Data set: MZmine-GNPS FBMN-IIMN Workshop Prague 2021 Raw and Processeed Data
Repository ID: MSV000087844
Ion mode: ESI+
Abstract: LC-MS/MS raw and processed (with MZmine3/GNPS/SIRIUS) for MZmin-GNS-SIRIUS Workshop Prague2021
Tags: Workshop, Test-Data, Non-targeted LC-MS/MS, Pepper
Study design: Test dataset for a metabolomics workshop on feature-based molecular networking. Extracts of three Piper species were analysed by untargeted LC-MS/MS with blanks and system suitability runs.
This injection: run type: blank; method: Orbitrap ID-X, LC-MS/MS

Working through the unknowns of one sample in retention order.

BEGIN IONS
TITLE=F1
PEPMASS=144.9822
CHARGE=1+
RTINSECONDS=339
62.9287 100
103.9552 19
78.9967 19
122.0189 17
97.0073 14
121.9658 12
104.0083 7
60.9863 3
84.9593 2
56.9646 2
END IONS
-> Likely inorganic or metal-containing ion.

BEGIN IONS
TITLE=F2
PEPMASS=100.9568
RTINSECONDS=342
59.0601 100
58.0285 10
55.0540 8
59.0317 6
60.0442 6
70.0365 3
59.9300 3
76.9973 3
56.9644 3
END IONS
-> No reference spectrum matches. No confident formula.

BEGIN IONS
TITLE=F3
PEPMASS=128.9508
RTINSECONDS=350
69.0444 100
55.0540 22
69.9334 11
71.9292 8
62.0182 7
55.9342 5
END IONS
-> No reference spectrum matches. No confident formula.

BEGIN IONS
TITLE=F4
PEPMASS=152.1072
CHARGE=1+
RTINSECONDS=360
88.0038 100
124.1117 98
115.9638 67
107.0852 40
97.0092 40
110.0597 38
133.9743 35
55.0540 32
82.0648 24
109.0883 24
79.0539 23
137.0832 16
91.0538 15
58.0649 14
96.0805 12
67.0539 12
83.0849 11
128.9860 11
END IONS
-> Ion formula probably C9H14NO+.
Candidates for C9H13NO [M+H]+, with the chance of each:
  3,3-dimethyl-5-prop-1-en-2-yl-1H-pyrrol-2-one, C=C(C)C1=CC(C)(C)C(=O)N1 (4%)
  5-ethylidene-3,3-dimethyl-4-methylidenepyrrolidin-2-one, C=C1C(=CC)NC(=O)C1(C)C (4%)
  2-Acetyl-3-ethylidene-3,4,5,6-tetrahydropyridine, CC=C1CCCN=C1C(C)=O (4%)
  other (88%)

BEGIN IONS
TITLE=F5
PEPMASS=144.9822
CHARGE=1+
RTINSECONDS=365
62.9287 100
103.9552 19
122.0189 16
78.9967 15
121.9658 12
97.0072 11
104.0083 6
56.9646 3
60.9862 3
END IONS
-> Likely inorganic or metal-containing ion.

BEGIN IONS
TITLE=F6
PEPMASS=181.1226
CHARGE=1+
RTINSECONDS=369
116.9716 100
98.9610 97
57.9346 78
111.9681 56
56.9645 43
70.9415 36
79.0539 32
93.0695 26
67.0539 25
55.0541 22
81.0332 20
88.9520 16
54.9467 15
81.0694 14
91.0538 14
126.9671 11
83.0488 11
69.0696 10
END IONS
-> C11H17O2+; most likely C11H16O2 as [M+H]+. No structure assigned. Some main peaks are unassigned, so the spectrum may be mixed.

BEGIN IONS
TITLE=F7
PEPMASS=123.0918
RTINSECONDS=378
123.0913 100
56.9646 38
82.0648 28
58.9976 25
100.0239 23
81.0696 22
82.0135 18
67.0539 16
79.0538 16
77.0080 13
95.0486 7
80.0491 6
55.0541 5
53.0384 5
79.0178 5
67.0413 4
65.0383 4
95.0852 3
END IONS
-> Ion formula probably C7H11N2+. This spectrum alone may not be enough to confirm it.

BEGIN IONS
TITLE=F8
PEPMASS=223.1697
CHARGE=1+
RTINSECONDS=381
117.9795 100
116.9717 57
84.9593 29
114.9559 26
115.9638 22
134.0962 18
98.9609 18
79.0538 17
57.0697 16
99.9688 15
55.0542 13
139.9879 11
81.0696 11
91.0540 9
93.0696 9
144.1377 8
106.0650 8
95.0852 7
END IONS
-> Ion formula probably C14H23O2+. Some main peaks are unassigned, so the spectrum may be mixed.
